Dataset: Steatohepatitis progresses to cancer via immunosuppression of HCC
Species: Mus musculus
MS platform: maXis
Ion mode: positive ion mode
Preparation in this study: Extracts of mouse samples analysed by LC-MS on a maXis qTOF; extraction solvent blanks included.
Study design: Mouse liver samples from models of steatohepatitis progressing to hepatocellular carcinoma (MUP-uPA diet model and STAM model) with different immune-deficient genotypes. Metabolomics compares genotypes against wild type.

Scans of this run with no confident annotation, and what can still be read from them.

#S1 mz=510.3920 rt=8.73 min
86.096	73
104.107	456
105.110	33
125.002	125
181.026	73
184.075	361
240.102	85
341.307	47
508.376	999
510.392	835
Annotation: Composition C26H57NO6P+; not identified further.

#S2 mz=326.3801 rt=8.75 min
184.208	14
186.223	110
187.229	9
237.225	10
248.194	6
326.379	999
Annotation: [M]+ of C22H48N; probably Didecyl-dimethylammonium, CCCCCCCCCC[N+](C)(C)CCCCCCCCCC or a near isomer. A better scan would help confirm this. (p = 0.74).
Possible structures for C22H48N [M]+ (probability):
- Didecyl-dimethylammonium, CCCCCCCCCC[N+](C)(C)CCCCCCCCCC, p=0.42
- not listed, p=0.58

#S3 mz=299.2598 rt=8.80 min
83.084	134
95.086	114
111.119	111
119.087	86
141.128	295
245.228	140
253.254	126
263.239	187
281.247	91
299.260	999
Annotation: Neutral losses: H2O to 281.247, 2 H2O to 263.239, CH2O2 to 253.254, 3 H2O to 245.228. Tentative composition C18H35O3+. (p = 0.84)

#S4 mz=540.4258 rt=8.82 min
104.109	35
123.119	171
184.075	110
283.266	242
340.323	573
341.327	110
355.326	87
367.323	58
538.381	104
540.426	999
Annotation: Tentative composition C31H58NO6+. (p = 0.55)

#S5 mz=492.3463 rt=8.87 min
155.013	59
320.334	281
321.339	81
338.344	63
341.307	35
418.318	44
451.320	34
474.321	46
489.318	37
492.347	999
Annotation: Fragments: 451.320 C23H48O6P+, 341.307 C21H41O3+, 338.344 C22H44NO+, 320.334 C22H42N+. A weak lead: LPE O-20:2, C25H50NO6P, [M+H]+. (p = 0.58)

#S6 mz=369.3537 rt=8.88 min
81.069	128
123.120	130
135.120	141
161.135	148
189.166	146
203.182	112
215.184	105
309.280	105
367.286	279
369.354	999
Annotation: Tentative composition C27H45+. A better scan would help confirm this.

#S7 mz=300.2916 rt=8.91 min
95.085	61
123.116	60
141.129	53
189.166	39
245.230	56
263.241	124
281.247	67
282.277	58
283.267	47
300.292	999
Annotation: Neutral losses: NH3 to 283.267. Peaks explained: 141.129 C9H17O+, 123.116 C9H15+, 95.085 C7H11+. Tentative composition C18H38NO2+.

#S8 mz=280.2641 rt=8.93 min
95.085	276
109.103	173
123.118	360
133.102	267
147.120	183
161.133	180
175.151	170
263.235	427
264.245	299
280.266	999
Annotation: A weak lead: FA 18:2 amide, C18H33NO, [M+H]+. (p = 0.68)

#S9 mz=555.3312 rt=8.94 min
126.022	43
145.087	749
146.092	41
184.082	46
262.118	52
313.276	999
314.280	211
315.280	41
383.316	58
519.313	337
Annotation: Neutral losses: 2 H2O to 519.313. C26H52O10P+; most likely C26H51O10P as [M+H]+. No structure assigned. (p = 0.74)

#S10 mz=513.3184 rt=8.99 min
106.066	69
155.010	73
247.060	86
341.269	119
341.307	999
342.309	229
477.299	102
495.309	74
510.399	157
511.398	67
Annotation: Neutral losses: 2 H2O to 477.299. Peaks explained: 495.309 C24H48O8P+, 477.299 C24H46O7P+, 341.307 C21H41O3+, 341.269 C20H37O4+, 155.010 C3H8O5P+. Probably LPG 18:0, C24H49O9P, as [M+H]+. (p = 0.75)

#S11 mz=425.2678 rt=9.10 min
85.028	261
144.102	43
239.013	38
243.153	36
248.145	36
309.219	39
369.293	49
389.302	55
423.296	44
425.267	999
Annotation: Tentative composition C25H38NaO4+. Another ion of the same compound would help confirm this.

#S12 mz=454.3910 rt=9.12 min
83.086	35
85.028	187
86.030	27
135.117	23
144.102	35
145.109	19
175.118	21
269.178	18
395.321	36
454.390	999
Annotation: Neutral losses: C3H9N to 395.321. Tentative composition C27H52NO4+. (p = 0.58)

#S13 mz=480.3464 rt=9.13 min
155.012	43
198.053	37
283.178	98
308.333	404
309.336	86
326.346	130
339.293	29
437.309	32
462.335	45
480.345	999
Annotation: Neutral losses: H2O to 462.335. C24H51NO6P+; most likely C24H50NO6P as [M+H]+. No structure assigned. (p = 0.92).
Possible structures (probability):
- CCCCCCCCCCCCCCC=CC(C[N+](C)(C)C)OP(=O)(O)OCC(O)CO as [M+H]+, p=0.05
- CCCCCCCCC=CCCCCCCCCCNCCOP(=O)(O)OCC(O)CO as [M+H]+ (in silico), p=0.05
- not listed, p=0.90

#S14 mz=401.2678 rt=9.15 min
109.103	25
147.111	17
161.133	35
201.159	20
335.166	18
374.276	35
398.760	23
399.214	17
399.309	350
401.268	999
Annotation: Tentative composition C23H38NaO4+. A better scan would help confirm this.

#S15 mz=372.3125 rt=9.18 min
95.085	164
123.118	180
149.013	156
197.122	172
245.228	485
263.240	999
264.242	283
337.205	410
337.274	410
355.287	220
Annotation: Neutral losses: NH3 to 355.287, H2O + NH3 to 337.274. C21H42NO4+; most likely C21H38O4 as [M+NH4]+. No structure assigned. (p = 0.96)

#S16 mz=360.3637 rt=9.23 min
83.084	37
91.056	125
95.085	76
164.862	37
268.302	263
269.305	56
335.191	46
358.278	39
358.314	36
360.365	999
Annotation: Tentatively Cetalkonium, CCCCCCCCCCCCCCCC[N+](C)(C)Cc1ccccc1 or a related isomer (C25H46N, [M]+). (p = 0.56).
Possible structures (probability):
- Cetalkonium, CCCCCCCCCCCCCCCC[N+](C)(C)Cc1ccccc1 as [M]+, p=0.56
- N-benzyloctadecan-1-amine, CCCCCCCCCCCCCCCCCCNCc1ccccc1 as [M+H]+, p=0.04
- not listed, p=0.40

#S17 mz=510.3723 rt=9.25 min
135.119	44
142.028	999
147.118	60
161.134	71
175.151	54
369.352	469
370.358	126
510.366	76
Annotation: Neutral losses: C2H8NO4P to 369.352. Fragments: 369.352 C27H45+, 161.134 C12H17+. [M+H]+ of C29H52NO4P; probably CC(C)CCCC(C)C1CCC2C3CC=C4CC(OP(=O)(O)OCCN)CCC4(C)C3CCC12C or a near isomer. (p = 0.77).
Possible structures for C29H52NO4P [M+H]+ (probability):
- CC(C)CCCC(C)C1CCC2C3CC=C4CC(OP(=O)(O)OCCN)CCC4(C)C3CCC12C, p=0.36
- not listed, p=0.64

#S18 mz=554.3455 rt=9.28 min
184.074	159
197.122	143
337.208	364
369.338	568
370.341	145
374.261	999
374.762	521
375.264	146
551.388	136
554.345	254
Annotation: C26H53NO9P+; most likely C26H52NO9P as [M+H]+. No structure assigned. Class: Glycerophospholipids. (p = 0.97)

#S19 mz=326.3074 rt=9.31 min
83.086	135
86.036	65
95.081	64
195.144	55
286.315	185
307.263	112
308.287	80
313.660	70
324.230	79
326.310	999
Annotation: Tentative composition C20H40NO2+. A better scan would help confirm this.

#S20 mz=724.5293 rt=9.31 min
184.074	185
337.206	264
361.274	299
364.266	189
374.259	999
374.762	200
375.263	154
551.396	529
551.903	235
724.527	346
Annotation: Tentative composition C41H75NO7P+.

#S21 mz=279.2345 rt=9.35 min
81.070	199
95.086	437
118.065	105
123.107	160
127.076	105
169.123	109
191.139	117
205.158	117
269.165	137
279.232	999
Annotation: Composition C18H31O2+; not identified further. A better scan would help confirm this.

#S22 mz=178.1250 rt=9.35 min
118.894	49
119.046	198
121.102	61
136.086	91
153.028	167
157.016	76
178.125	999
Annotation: Tentative composition C11H16NO+. A better scan would help confirm this.

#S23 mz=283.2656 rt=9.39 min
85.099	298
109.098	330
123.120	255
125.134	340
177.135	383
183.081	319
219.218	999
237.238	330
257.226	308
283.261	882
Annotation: Composition C18H35O2+; not identified further. A better scan would help confirm this. Much of the strong signal is not assigned to this ion.

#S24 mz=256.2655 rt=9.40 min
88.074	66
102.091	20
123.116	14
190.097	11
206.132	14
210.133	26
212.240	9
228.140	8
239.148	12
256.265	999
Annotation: Tentative composition C16H34NO+. A better scan would help confirm this. (p = 0.73)

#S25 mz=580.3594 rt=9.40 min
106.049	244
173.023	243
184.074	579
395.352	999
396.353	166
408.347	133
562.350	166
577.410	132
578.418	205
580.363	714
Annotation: Neutral losses: H2O to 562.350. Peaks explained: 562.350 C28H53NO8P+, 395.352 C25H47O3+, 184.074 C5H15NO4P+, 106.049 C3H8NO3+. A weak lead: LPS 22:1, C28H54NO9P, [M+H]+. (p = 0.63)

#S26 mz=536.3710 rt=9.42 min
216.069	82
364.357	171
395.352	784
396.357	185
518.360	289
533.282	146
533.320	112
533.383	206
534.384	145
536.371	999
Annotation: Neutral losses: H2O to 518.360, C2H8NO4P to 395.352. Tentative composition C27H55NO7P+. (p = 0.80)

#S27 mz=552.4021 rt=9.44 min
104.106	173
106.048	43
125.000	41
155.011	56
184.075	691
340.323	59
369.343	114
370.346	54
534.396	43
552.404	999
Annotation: A weak lead: LPC 20:0, C28H58NO7P, [M+H]+. (p = 0.56)

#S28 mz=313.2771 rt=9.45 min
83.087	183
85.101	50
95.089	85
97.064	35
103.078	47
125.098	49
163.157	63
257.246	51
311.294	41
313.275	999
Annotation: Tentative composition C19H37O3+. A better scan would help confirm this. (p = 0.89)

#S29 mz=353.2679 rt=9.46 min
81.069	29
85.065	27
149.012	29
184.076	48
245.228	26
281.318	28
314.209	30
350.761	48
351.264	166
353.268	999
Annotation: Tentative composition C21H37O4+. A better scan would help confirm this.

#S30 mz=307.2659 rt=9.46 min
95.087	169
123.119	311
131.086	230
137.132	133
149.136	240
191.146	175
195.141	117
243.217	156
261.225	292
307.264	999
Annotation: Neutral losses: C2H6O to 261.225. Assigned ions: 261.225 C18H29O+, 191.146 C13H19O+, 137.132 C10H17+, 131.086 C10H11+, 123.119 C9H15+, 95.087 C7H11+. Probably FA 18:3 ethyl ester, C20H34O2, as [M+H]+. (p = 0.74)
